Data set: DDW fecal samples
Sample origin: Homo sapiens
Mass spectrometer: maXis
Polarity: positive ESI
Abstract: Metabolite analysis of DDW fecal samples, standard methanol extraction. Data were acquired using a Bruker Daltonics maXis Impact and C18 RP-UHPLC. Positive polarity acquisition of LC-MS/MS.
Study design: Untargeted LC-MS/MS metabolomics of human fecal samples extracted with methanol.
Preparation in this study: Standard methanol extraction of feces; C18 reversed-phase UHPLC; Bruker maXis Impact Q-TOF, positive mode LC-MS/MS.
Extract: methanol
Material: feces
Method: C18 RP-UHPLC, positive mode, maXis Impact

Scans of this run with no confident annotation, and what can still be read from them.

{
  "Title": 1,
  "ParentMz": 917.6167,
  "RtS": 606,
  "msms": [[415.1758, 96, "C23H27O7+"], [416.1799, 27], [471.2380, 88, "C27H35O7+"], [472.2424, 28], [527.3017, 100, "C31H43O7+"], [528.3059, 32], [563.2281, 19, "C32H35O9+"], [581.2386, 34, "C32H37O10+"], [637.3025, 16, "C36H45O10+"], [675.3545, 17, "C40H51O9+"]]
}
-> [M+H]+ of C56H84O10; best candidate, uncertain: CC(C)(C)c1cc(CCC(=O)OCC(CO)(COC(=O)CCc2cc(C(C)(C)C)c(O)c(C(C)(C)C)c2)COC(=O)CCc2cc(C(C)(C)C)c(O)c(C(C)(C)C)c2)cc(C(C)(C)C)c1O. A better scan would help confirm this. Confidence 0.68.
Candidates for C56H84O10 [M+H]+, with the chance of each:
CC(C)(C)c1cc(CCC(=O)OCC(CO)(COC(=O)CCc2cc(C(C)(C)C)c(O)c(C(C)(C)C)c2)COC(=O)CCc2cc(C(C)(C)C)c(O)c(C(C)(C)C)c2)cc(C(C)(C)C)c1O: 0.68
something else: 0.32

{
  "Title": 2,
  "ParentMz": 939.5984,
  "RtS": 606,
  "msms": [[415.1689, 1], [416.1796, 2], [471.2302, 1], [472.2513, 1], [473.2388, 1, "C23H37O10+"], [527.3045, 1], [528.3063, 2], [529.3049, 1], [582.2440, 1], [939.5968, 100, "C56H84NaO10+ (precursor)"]]
}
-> [M+Na]+ of C56H84O10; best candidate, uncertain: CC(C)(C)c1cc(CCC(=O)OCC(CO)(COC(=O)CCc2cc(C(C)(C)C)c(O)c(C(C)(C)C)c2)COC(=O)CCc2cc(C(C)(C)C)c(O)c(C(C)(C)C)c2)cc(C(C)(C)C)c1O. This ion alone may not settle the call. Confidence 0.66.

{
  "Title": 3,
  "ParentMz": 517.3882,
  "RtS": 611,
  "msms": [[233.1142, 100, "C12H18NaO3+"], [234.1185, 14], [235.1295, 20, "C12H20NaO3+"], [517.3879, 14, "C30H54NaO5+ (precursor)"]]
}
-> Likely formula C30H54O5 ([M+Na]+, ion C30H54NaO5+). A better scan would help confirm this. Confidence 0.82.

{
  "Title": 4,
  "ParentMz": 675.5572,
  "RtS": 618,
  "msms": [[149.1315, 6], [215.1807, 6, "C16H23+"], [221.1543, 5, "C14H21O2+"], [261.1855, 7, "C17H25O2+"], [265.2501, 5], [311.2722, 6, "C23H35+"], [321.2571, 6, "C24H33+"], [339.2659, 17], [357.2793, 100, "C24H37O2+"], [358.2839, 27]]
}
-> Likely formula C42H74O6 ([M+H]+, ion C42H75O6+). Confidence 0.88.
Candidates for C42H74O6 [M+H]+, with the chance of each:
CCCCCCC(O)CCCCCCCCCCC(=O)OC1CCC2(C)C(CCC3C2CC(O)C2(C)C(C(C)CCC(=O)O)CCC32)C1 (in silico): 0.08
CCCCCCC(O)CCCCCCCCCCC(=O)OC1CCC2(C)C(C1)CC(O)C1C2CCC2(C)C(C(C)CCC(=O)O)CCC12 (in silico): 0.06
something else: 0.86

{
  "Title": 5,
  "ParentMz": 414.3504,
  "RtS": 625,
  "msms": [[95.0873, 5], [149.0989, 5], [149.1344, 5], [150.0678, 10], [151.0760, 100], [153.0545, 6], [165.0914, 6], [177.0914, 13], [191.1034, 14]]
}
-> By mass alone: 151.0760 C9H11O2+. Tentative formulas, best first: C24H49NO2P+, score 0.11. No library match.

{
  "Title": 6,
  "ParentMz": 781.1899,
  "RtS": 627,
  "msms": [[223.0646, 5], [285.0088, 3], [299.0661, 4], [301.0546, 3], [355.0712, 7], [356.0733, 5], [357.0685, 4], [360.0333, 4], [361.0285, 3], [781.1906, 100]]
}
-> Reads as siloxane background ion. Confidence 0.95.

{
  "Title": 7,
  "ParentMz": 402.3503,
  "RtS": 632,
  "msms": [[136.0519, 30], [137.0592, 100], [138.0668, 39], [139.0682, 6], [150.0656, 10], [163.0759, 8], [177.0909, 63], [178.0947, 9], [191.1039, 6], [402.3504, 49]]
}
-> Tentative formulas, best first: C23H49NO2P+, score 0.12. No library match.

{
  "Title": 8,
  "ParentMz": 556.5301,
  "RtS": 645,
  "msms": [[254.2475, 16, "C16H32NO+"], [266.2835, 50, "C18H36N+"], [270.2789, 23, "C17H36NO+"], [284.2943, 84, "C18H38NO+"], [285.2997, 17], [520.5084, 44, "C34H66NO2+ (2 H2O lost)"], [521.5123, 20], [536.5018, 34], [538.5211, 100, "C34H68NO3+ (H2O lost)"], [539.5258, 61]]
}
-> Probably Cer 34:0;O3, C34H69NO4, as [M+H]+. Confidence 0.84.

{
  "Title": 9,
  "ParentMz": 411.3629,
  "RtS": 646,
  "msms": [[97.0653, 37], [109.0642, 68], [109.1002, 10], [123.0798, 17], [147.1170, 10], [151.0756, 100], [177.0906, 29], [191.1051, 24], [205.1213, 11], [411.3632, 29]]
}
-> The ion is C29H47O+. A better scan would help confirm this. Some main peaks are unassigned, so the spectrum may be mixed.

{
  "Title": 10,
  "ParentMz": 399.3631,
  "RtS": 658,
  "msms": [[95.0856, 8, "C7H11+"], [97.0650, 54, "C6H9O+"], [107.0854, 6, "C8H11+"], [109.0648, 100, "C7H9O+"], [110.0681, 8], [123.0800, 19, "C8H11O+"], [159.1171, 7, "C12H15+"], [177.1270, 7, "C12H17O+"], [381.3520, 10, "C28H45+ (H2O lost)"], [399.3630, 48, "C28H47O+ (precursor)"]]
}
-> [M+H]+ of C28H46O; best candidate, uncertain: campest-4-en-3-one, CC(C)C(C)CCC(C)C1CCC2C3CCC4=CC(=O)CCC4(C)C3CCC12C. Class: Steroids and steroid derivatives. Confidence 0.69.
Candidates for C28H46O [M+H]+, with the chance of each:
campest-4-en-3-one, CC(C)C(C)CCC(C)C1CCC2C3CCC4=CC(=O)CCC4(C)C3CCC12C: 0.69
CCC(C)CCCC(C)C1CCC2C3CCC4=CC(=O)CCC4(C)C3CCC12C: 0.03
something else: 0.28

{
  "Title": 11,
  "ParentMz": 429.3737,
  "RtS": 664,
  "msms": [[149.0960, 8, "C10H13O+"], [163.1113, 12, "C11H15O+"], [164.0832, 16, "C10H12O2+•"], [165.0909, 100, "C10H13O2+"], [166.0947, 11], [177.0909, 13, "C11H13O2+"], [191.1067, 11, "C12H15O2+"], [205.1221, 16, "C13H17O2+"], [219.1376, 6, "C14H19O2+"], [429.3734, 11, "C29H49O2+ (precursor)"]]
}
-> Likely formula C29H48O2 ([M+H]+, ion C29H49O2+). Confidence 0.74.
Candidates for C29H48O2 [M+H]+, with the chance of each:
C=C(C)CCCC(C)CCCC(C)CCCC1(C)CCc2c(C)c(O)c(C)c(C)c2O1: 0.30
C=C(C)C(CCC(C)CCCC(C)C)CCC1(C)CCc2c(C)c(O)c(C)c(C)c2O1: 0.03
something else: 0.67

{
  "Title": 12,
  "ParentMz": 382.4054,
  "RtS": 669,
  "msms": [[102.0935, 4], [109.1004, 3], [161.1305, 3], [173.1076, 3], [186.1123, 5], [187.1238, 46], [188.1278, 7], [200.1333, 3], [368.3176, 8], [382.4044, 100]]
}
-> By mass alone: 173.1076 C11H13N2+, 109.1004 C8H13+. Formula: undetermined. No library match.

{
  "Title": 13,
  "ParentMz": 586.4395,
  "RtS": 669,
  "msms": [[362.1894, 18, "C20H29NO3P+"], [363.1941, 5], [418.2507, 31, "C24H37NO3P+"], [419.2628, 5], [474.3130, 100, "C28H45NO3P+"], [475.3167, 28], [530.3773, 50, "C32H53NO3P+ (C4H8 lost)"], [531.3806, 12], [558.0208, 19], [586.4452, 12, "C36H61NO3P+ (precursor)"]]
}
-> Likely formula C36H60NO3P ([M+H]+, ion C36H61NO3P+). Confidence 0.81.
Candidates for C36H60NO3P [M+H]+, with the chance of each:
CCCCN(CCCC)P(=O)(Oc1ccc(C(C)(C)C)cc1C(C)(C)C)Oc1ccc(C(C)(C)C)cc1C(C)(C)C (in silico): 0.11
CC(C)(C)c1cc(C(C)(C)C)c(OP(N)(=O)Oc2c(C(C)(C)C)cc(C(C)(C)C)cc2C(C)(C)C)c(C(C)(C)C)c1 (in silico): 0.03
something else: 0.86

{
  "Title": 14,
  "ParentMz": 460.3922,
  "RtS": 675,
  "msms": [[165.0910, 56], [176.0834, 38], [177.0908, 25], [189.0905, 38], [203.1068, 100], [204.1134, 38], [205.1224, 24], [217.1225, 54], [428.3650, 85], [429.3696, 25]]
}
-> Losses from the precursor: CH4O to 428.3650. Tentative formulas, best first: C28H50N3O2+, score 0.08. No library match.

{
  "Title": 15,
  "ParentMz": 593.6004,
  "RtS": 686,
  "msms": [[264.2672, 2], [282.2760, 3], [309.3239, 17], [310.3102, 100, "C20H40NO+"], [311.3144, 23], [312.3182, 3], [327.3379, 26, "C20H43N2O+"], [328.3446, 5], [338.3418, 3], [593.6008, 8, "C38H77N2O2+ (precursor)"]]
}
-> Likely CCCCCCCCCCCCCCCCCC(=O)NCCNC(=O)CCCCCCCCCCCCCCCCC or a close isomer (C38H76N2O2, [M+H]+). Confidence 0.75.
Candidates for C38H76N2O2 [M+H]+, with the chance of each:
CCCCCCCCCCCCCCCCCC(=O)NCCNC(=O)CCCCCCCCCCCCCCCCC: 0.75
something else: 0.25

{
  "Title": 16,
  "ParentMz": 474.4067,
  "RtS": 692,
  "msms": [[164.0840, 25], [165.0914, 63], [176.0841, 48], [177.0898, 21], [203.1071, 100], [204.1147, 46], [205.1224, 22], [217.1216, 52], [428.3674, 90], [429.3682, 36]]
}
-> Tentative formulas, best first: C29H52N3O2+, score 0.25. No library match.

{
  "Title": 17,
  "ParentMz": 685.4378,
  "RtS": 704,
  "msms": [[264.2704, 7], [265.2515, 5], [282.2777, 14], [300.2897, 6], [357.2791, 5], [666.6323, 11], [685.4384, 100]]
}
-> The ion is C42H63NaO4P+. This ion alone may not settle the call.

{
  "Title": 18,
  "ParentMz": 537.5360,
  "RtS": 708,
  "msms": [[281.2956, 14, "C18H37N2+"], [282.2794, 100, "C18H36NO+"], [283.2830, 22], [284.2852, 2], [299.3058, 19, "C18H39N2O+"], [300.3080, 4], [537.5363, 3, "C34H69N2O2+ (precursor)"]]
}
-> Tentatively N-[2-(hexadecanoylamino)ethyl]hexadecanamide, CCCCCCCCCCCCCCCC(=O)NCCNC(=O)CCCCCCCCCCCCCCC or a related isomer (C34H68N2O2, [M+H]+). Confidence 0.68.
Candidates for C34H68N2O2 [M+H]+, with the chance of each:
N-[2-(hexadecanoylamino)ethyl]hexadecanamide, CCCCCCCCCCCCCCCC(=O)NCCNC(=O)CCCCCCCCCCCCCCC: 0.68
something else: 0.32

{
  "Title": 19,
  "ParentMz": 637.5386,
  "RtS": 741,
  "msms": [[283.2637, 7, "C18H35O2+"], [284.2666, 5], [309.2782, 10], [635.5560, 4], [637.5403, 100, "C37H74NaO6+ (precursor)"]]
}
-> Tentatively CCCCCCCCCCCCCCCC(=O)OCCOCCOCCOCCOCCCCCCCCCCCCC or a related isomer (C37H74O6, [M+Na]+). This ion alone may not settle the call. Confidence 0.62.

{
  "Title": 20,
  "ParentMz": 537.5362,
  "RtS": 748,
  "msms": [[189.0911, 5], [281.2911, 15], [282.2788, 100, "C18H36NO+"], [283.2820, 23], [299.3042, 12, "C18H39N2O+"]]
}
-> Tentatively N-[2-(hexadecanoylamino)ethyl]hexadecanamide, CCCCCCCCCCCCCCCC(=O)NCCNC(=O)CCCCCCCCCCCCCCC or a related isomer (C34H68N2O2, [M+H]+). Confidence 0.68.
Candidates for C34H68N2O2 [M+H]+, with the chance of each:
N-[2-(hexadecanoylamino)ethyl]hexadecanamide, CCCCCCCCCCCCCCCC(=O)NCCNC(=O)CCCCCCCCCCCCCCC: 0.68
something else: 0.32

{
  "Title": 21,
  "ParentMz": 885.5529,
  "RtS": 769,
  "msms": [[547.2364, 67, "C33H31N4O4+"], [548.2401, 21], [579.2593, 9, "C34H35N4O5+"], [606.2527, 15], [607.2572, 100, "C35H35N4O6+"], [608.2595, 43], [609.2604, 12], [857.5545, 7, "C54H73N4O5+ (CO lost)"], [858.5756, 5], [885.5531, 70, "C55H73N4O6+ (precursor)"]]
}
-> Likely formula C55H72N4O6 ([M+H]+, ion C55H73N4O6+). Confidence 0.90.
Candidates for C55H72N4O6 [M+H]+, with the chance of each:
C=CC1=C(C)C2=NC1=CC1=NC(=C(CC)C1=CO)C=c1[nH]c3c(c1C)C(=O)C(C(=O)OC)C=3C1=NC(=C2)C(C)C1CCC(=O)OCC=C(C)CCCC(C)CCCC(C)CCCC(C)C: 0.30
C=CC1=C(C)C2=NC1=CC1=NC(=CC3=NC4=C(C5=NC(=C2)C(C)C5CCC(=O)OCC=C(C)CCCC(C)CCCC(C)CCCC(C)C)C(O)(C(=O)OC)C(=O)C4=C3C)C(CC)=C1C: 0.07
C=CC1=C2C=C3N=C(C=c4[nH]c5c(c4C)C(=O)C(C(=O)OC)C=5C4=NC(=CC(=N2)C1=CO)C(C)C4CCC(=O)OCC=C(C)CCCC(C)CCCC(C)CCCC(C)C)C(CC)=C3C: 0.04
something else: 0.59

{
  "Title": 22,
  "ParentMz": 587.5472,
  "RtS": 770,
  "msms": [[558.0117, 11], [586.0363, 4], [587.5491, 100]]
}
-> The ion is C36H72N2NaO2+. This ion alone may not settle the call.

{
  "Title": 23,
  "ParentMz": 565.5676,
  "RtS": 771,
  "msms": [[281.2954, 17, "C18H37N2+"], [282.2794, 100, "C18H36NO+"], [283.2825, 19], [299.3056, 20, "C18H39N2O+"], [300.3102, 5], [309.3271, 14, "C20H41N2+"], [310.3105, 97, "C20H40NO+"], [311.3143, 23], [327.3372, 19, "C20H43N2O+"], [565.5686, 6, "C36H73N2O2+ (precursor)"]]
}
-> Likely N-[2-(hexadecanoylamino)ethyl]octadecanamide, CCCCCCCCCCCCCCCCCC(=O)NCCNC(=O)CCCCCCCCCCCCCCC or a close isomer (C36H72N2O2, [M+H]+). Confidence 0.73.
Candidates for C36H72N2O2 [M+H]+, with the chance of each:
N-[2-(hexadecanoylamino)ethyl]octadecanamide, CCCCCCCCCCCCCCCCCC(=O)NCCNC(=O)CCCCCCCCCCCCCCC: 0.73
something else: 0.27

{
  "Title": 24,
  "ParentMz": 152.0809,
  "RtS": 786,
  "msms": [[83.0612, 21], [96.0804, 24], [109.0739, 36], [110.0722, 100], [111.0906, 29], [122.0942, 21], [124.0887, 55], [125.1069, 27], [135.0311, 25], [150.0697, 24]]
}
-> Losses from the precursor: HNCO to 109.0739. By mass alone: 96.0804 C6H10N+, 83.0612 C4H7N2+. Formula: undetermined. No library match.

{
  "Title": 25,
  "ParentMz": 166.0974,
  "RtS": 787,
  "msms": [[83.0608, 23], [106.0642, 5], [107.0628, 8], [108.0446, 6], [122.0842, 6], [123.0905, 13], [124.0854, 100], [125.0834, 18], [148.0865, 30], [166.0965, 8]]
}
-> The ion is C8H12N3O+. A better scan would help confirm this. Some main peaks are unassigned, so the spectrum may be mixed.

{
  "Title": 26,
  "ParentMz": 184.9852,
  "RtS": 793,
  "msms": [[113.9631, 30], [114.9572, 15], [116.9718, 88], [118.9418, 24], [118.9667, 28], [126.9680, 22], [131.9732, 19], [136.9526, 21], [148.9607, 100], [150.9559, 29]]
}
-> Reads as inorganic or metal-containing ion. Confidence 0.80.
